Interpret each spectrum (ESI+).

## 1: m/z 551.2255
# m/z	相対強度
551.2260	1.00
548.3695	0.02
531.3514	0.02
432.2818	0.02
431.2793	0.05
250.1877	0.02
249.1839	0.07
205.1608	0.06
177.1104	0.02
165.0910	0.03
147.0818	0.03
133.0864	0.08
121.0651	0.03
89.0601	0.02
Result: Fragments with one fitting formula: 121.0651 C8H9O+, 89.0601 C4H9O2+. Possible markers: 89.0601 (polyethylene glycol unit). Formula: undetermined. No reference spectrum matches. Observed at 6.1 min.

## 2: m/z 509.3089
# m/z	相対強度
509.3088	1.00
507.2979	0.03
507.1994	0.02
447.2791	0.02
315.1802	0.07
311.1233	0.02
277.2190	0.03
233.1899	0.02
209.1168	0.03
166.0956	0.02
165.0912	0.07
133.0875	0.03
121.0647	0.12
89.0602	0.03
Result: Ion C26H46NaO8+, likely [M+Na]+ of C26H46O8; structure open. This ion alone may not settle the call. Observed at 6.1 min.
Annotated peaks: 509.3088 C26H46NaO8+ precursor; 315.1802 C16H27O6+ (C10H19NaO2 lost); 233.1899 C16H25O+; 209.1168 C12H17O3+; 165.0912 C10H13O2+; 121.0647 C8H9O+; 89.0602 C4H9O2+

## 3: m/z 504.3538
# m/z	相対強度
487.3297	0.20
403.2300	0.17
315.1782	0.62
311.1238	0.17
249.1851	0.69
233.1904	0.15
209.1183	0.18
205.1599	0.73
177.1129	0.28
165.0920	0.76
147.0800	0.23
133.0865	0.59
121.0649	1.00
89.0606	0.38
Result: Fragments with one fitting formula: 121.0649 C8H9O+. Formula: undetermined. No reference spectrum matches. Observed at 6.1 min.

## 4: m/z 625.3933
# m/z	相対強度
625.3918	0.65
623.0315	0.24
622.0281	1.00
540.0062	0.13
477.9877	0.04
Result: Best ion formula, uncertain: C32H58NaO10+. This ion alone may not settle the call. Much of the strong signal is not assigned to this ion. Observed at 6.1 min.

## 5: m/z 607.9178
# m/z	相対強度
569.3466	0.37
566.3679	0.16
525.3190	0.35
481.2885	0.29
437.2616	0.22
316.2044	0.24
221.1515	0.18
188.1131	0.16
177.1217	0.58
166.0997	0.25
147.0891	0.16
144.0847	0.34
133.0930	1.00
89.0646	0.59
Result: Formula: undetermined. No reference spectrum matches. Observed at 6.2 min.

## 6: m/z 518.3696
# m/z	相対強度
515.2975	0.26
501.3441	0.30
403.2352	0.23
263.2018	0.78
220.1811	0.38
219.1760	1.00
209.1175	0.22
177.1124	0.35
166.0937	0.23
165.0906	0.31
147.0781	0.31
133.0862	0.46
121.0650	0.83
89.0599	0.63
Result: Ion C27H52NO8+, likely [M+NH4]+ of C27H48O8; structure open. Observed at 6.5 min.

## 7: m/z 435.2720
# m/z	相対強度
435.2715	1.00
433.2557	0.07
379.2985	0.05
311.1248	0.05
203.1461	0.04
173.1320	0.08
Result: Best ion formula, uncertain: C23H40NaO6+. This ion alone may not settle the call. Observed at 6.5 min.

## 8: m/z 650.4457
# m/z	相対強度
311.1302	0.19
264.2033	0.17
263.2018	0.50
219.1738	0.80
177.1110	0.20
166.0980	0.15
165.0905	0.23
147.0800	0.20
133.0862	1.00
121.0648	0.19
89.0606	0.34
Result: [M+NH4]+ of C33H60O11; a weak lead is CCCCCCCCOc1ccc(COCCOCCOCCOCCOCCOCCOCCOCCOCCO)cc1 or something close to it. Observed at 6.5 min.
Annotated peaks: 219.1738 C15H23O+; 166.0980 C10H14O2+•; 165.0905 C10H13O2+; 147.0800 C10H11O+; 121.0648 C8H9O+; 89.0606 C4H9O2+

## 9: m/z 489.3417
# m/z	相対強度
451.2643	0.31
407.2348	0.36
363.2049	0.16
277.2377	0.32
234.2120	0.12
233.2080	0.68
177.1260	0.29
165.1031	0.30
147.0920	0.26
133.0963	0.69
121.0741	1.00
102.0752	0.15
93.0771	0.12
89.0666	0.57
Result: Fragments with one fitting formula: 147.0920 C9H11N2+. Formula: undetermined. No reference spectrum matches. Observed at 6.6 min.

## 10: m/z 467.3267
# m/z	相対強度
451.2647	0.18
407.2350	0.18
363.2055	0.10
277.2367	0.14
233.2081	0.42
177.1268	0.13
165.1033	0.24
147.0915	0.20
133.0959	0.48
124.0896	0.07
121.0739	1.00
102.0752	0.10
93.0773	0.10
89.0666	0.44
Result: Fragments with one fitting formula: 147.0915 C9H11N2+. Formula: undetermined. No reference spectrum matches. Observed at 6.6 min.

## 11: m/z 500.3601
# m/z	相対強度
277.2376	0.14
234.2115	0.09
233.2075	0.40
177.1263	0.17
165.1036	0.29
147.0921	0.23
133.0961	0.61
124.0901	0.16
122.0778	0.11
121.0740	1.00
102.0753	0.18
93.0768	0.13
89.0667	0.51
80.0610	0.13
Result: Fragments with one fitting formula: 147.0921 C9H11N2+. Formula: undetermined. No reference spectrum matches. Observed at 6.6 min.

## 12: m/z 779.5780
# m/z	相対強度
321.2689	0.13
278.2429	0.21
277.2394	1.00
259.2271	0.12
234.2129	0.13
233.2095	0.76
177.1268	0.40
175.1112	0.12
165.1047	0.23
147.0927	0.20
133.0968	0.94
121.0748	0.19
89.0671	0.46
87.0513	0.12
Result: Formula: undetermined. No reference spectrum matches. Observed at 6.6 min.

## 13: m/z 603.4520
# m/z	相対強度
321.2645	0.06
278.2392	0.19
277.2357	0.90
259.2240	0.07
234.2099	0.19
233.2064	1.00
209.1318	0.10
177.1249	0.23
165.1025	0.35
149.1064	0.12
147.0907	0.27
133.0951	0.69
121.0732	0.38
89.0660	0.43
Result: Fragments with one fitting formula: 165.1025 C9H13N2O+. Formula: undetermined. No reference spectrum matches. Observed at 6.6 min.

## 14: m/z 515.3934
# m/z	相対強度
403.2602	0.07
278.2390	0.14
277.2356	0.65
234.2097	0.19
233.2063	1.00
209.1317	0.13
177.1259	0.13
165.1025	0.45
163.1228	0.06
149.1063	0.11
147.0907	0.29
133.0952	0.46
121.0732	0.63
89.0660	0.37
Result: Fragments with one fitting formula: 165.1025 C9H13N2O+, 163.1228 C10H15N2+. Formula: undetermined. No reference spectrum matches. Observed at 6.6 min.

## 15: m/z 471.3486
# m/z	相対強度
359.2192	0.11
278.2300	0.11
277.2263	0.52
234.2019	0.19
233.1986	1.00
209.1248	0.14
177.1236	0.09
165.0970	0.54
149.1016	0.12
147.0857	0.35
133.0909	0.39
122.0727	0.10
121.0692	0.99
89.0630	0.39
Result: Best ion formula, uncertain: C30H47O4+. This spectrum alone may not be enough to confirm it. Much of the strong signal is not assigned to this ion. Observed at 6.7 min.

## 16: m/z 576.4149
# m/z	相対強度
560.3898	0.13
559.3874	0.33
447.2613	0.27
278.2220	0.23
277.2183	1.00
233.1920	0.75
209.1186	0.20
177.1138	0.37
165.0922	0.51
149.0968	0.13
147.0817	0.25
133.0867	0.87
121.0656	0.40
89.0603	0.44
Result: Neutral losses: NH3 to 559.3874. Fragments with one fitting formula: 89.0603 C4H9O2+. Possible markers: 89.0603 (polyethylene glycol unit). Formula: undetermined. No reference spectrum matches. Observed at 6.7 min.

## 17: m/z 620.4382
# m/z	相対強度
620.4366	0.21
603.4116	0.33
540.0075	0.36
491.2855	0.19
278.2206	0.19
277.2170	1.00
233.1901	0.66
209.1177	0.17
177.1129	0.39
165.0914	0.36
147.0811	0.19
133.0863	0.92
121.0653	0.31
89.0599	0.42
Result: [M+NH4]+ of C32H58O10; a weak lead is CCCCCCCCc1ccc(OCCOCCOCCOCCOCCOCCOCCOCCOCCO)cc1 or something close to it. Observed at 6.8 min.
Annotated peaks: 620.4366 C32H62NO10+ precursor; 603.4116 C32H59O10+ (NH3 lost); 491.2855 C24H43O10+ (C8H19N lost); 277.2170 C18H29O2+; 233.1901 C16H25O+; 209.1177 C12H17O3+; 177.1129 C8H17O4+; 165.0914 C10H13O2+; 147.0811 C10H11O+; 121.0653 C8H9O+; 89.0599 C4H9O2+
Structure candidates for C32H58O10 [M+NH4]+, most likely first: Igepal CA, CC(C)(C)CC(C)(C)c1ccc(OCCOCCOCCOCCOCCOCCOCCOCCOCCO)cc1: 0.30; CCCCCCCCc1ccc(OCCOCCOCCOCCOCCOCCOCCOCCOCCO)cc1: 0.14; none of these: 0.56

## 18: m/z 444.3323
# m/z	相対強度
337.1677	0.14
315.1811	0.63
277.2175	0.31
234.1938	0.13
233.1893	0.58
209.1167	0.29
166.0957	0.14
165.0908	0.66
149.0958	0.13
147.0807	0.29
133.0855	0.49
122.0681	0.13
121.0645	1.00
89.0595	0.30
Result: Tentatively CC(C)(C)CC(C)(C)c1ccc(OCCOCCOCCOCCOCCO)cc1 (C24H42O6, [M+NH4]+). Observed at 6.8 min.
Annotated peaks: 315.1811 C16H27O6+ (C8H19N lost); 233.1893 C16H25O+; 209.1167 C12H17O3+; 165.0908 C10H13O2+; 149.0958 C10H13O+; 147.0807 C10H11O+; 121.0645 C8H9O+
Structure candidates for C24H42O6 [M+NH4]+, most likely first: CC(C)(C)CC(C)(C)c1ccc(OCCOCCOCCOCCOCCO)cc1: 0.67; CCCCCC(C)(C)c1ccc(OCCOCCOCCOCCOCCO)cc1: 0.04; none of these: 0.29

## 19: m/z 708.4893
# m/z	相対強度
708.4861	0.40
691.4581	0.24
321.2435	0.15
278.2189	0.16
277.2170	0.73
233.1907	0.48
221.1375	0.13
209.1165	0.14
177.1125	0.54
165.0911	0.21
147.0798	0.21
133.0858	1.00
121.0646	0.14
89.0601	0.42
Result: [M+NH4]+ of C36H66O12; a weak lead is Octoxynol-11, CC(C)(C)CC(C)(C)c1ccc(OCCOCCOCCOCCOCCOCCOCCOCCOCCOCCOCCO)cc1 or something close to it. Observed at 6.8 min.
Annotated peaks: 708.4861 C36H70NO12+ precursor; 321.2435 C20H33O3+; 277.2170 C18H29O2+; 233.1907 C16H25O+; 221.1375 C10H21O5+; 209.1165 C12H17O3+; 177.1125 C8H17O4+; 165.0911 C10H13O2+; 147.0798 C10H11O+; 121.0646 C8H9O+; 89.0601 C4H9O2+
Structure candidates for C36H66O12 [M+NH4]+, most likely first: Octoxynol-11, CC(C)(C)CC(C)(C)c1ccc(OCCOCCOCCOCCOCCOCCOCCOCCOCCOCCOCCO)cc1: 0.41; CCCCCCCCc1ccc(OCCOCCOCCOCCOCCOCCOCCOCCOCCOCCOCCO)cc1: 0.11; none of these: 0.48

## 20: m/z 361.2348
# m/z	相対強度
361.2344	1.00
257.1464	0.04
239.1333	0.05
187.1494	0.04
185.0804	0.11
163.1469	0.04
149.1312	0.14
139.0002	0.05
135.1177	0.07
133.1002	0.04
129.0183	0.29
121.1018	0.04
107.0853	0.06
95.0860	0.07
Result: Best ion formula, uncertain: C20H34NaO4+. A better scan would help confirm this. Observed at 6.8 min.
Annotated peaks: 361.2344 C20H34NaO4+ precursor; 185.0804 C9H13O4+ (C11H21Na lost); 139.0002 C4H4NaO4+; 135.1177 C10H15+; 129.0183 C5H5O4+; 121.1018 C9H13+; 107.0853 C8H11+; 95.0860 C7H11+

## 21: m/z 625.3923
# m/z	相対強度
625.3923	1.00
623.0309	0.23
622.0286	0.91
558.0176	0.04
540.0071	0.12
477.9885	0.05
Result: Composition C32H58NaO10+; not identified further. This ion alone may not settle the call. Much of the strong signal is not assigned to this ion. Observed at 6.8 min.

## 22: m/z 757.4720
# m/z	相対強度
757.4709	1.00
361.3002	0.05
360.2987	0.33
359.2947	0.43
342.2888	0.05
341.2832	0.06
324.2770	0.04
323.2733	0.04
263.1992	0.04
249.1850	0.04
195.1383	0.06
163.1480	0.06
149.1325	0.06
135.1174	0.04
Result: Best ion formula, uncertain: C38H70NaO13+. This ion alone may not settle the call. Observed at 6.9 min.
Annotated peaks: 757.4709 C38H70NaO13+ precursor; 359.2947 C24H39O2+; 341.2832 C24H37O+; 323.2733 C24H35+; 263.1992 C15H28NaO2+; 249.1850 C16H25O2+; 195.1383 C12H19O2+; 163.1480 C12H19+; 149.1325 C11H17+; 135.1174 C10H15+

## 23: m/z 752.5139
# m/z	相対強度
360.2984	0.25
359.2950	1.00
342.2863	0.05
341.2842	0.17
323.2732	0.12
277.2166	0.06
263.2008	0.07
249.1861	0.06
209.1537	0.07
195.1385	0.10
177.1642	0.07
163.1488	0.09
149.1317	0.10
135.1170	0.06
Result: Best ion formula, uncertain: C38H74NO13+. A better scan would help confirm this. Observed at 6.9 min.
Annotated peaks: 359.2950 C24H39O2+; 341.2842 C24H37O+; 323.2732 C24H35+; 277.2166 C18H29O2+; 263.2008 C17H27O2+; 209.1537 C13H21O2+; 195.1385 C12H19O2+; 177.1642 C13H21+; 163.1488 C12H19+; 149.1317 C11H17+; 135.1170 C10H15+
Structure candidates for C38H70O13 [M+NH4]+, most likely first: CC(C)(C)CC(C)(C)c1ccc(OCCOCCOCCOCCOCCOCCOCCOCCOCCOCCOCCOCCO)cc1: 0.27; CCCCCCCCc1ccc(OCCOCCOCCOCCOCCOCCOCCOCCOCCOCCOCCOCCO)cc1: 0.11; none of these: 0.62

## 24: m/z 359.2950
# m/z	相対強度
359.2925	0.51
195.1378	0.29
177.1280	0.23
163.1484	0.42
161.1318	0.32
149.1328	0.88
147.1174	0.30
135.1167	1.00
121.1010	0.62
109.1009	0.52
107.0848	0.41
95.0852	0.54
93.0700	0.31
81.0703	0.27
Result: Tentatively Lithocholic acid, CC(CCC(=O)O)C1CCC2C3CCC4CC(O)CCC4(C)C3CCC12C (C24H40O3, [M+H-H2O]+). Observed at 6.9 min.
Annotated peaks: 359.2925 C24H39O2+ precursor; 195.1378 C12H19O2+ (C12H20 lost); 177.1280 C12H17O+ (C12H22O lost); 163.1484 C12H19+ (C12H20O2 lost); 161.1318 C12H17+ (C12H22O2 lost); 149.1328 C11H17+; 147.1174 C11H15+; 135.1167 C10H15+; 121.1010 C9H13+; 109.1009 C8H13+; 107.0848 C8H11+; 95.0852 C7H11+; 93.0700 C7H9+; 81.0703 C6H9+
Structure candidates for C24H40O3 [M+H-H2O]+, most likely first: Lithocholic acid, CC(CCC(=O)O)C1CCC2C3CCC4CC(O)CCC4(C)C3CCC12C: 0.60; CC(CCC(=O)O)C1CCC2C3CCC4CCCC(O)C4(C)C3CCC12C: 0.04; 7alpha-Hydroxy-5beta-cholan-24-oic Acid, CC(CCC(=O)O)C1CCC2C3C(O)CC4CCCCC4(C)C3CCC12C: 0.03; none of these: 0.33

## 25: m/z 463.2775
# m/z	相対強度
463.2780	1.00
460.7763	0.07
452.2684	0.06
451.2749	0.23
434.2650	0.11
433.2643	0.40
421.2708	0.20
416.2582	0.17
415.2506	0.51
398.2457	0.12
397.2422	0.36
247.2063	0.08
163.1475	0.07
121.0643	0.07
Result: Formula: undetermined. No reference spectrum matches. Observed at 6.9 min.

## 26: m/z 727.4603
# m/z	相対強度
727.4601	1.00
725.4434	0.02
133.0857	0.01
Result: Best ion formula, uncertain: C37H68NaO12+. A better scan would help confirm this. Observed at 6.9 min.

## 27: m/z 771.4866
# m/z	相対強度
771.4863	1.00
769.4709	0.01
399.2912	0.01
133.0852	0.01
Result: Best ion formula, uncertain: C39H72NaO13+. This ion alone may not settle the call. Observed at 6.9 min.

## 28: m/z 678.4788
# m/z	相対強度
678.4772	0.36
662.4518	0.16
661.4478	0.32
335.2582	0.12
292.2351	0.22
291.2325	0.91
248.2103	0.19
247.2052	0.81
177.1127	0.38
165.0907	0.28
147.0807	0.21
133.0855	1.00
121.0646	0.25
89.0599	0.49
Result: [M+NH4]+ of C35H64O11; a weak lead is CCCCCCCCCc1ccc(OCCOCCOCCOCCOCCOCCOCCOCCOCCOCCO)cc1 or something close to it. Observed at 6.9 min.
Annotated peaks: 678.4772 C35H68NO11+ precursor; 335.2582 C21H35O3+; 291.2325 C19H31O2+; 247.2052 C17H27O+; 177.1127 C8H17O4+; 165.0907 C10H13O2+; 147.0807 C10H11O+; 121.0646 C8H9O+; 89.0599 C4H9O2+
Structure candidates for C35H64O11 [M+NH4]+, most likely first: CCCCCCCCCc1ccc(OCCOCCOCCOCCOCCOCCOCCOCCOCCOCCO)cc1: 0.27; CCCCCCC(C)(C)c1ccc(OCCOCCOCCOCCOCCOCCOCCOCCOCCOCCO)cc1: 0.16; CC(C)CC(C)CC(C)c1ccc(OCCOCCOCCOCCOCCOCCOCCOCCOCCOCCO)cc1: 0.04; none of these: 0.53

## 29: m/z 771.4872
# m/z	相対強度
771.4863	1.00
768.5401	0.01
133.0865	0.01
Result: [M+Na]+ of C39H72O13; a weak lead is CCCCCCCCCc1ccc(OCCOCCOCCOCCOCCOCCOCCOCCOCCOCCOCCOCCO)cc1 or something close to it. This ion alone may not settle the call. Observed at 7.0 min.

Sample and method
Sample origin: Homo sapiens
Instrument: maXis
Preparation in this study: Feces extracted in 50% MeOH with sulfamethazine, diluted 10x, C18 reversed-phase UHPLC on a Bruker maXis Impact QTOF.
Sample: clinical group: HIV infection with opioid and methamphetamine addiction; extract: 50% methanol; method: C18 RP-UHPLC, Bruker maXis Impact; material: feces; treatment: with buffer
Project: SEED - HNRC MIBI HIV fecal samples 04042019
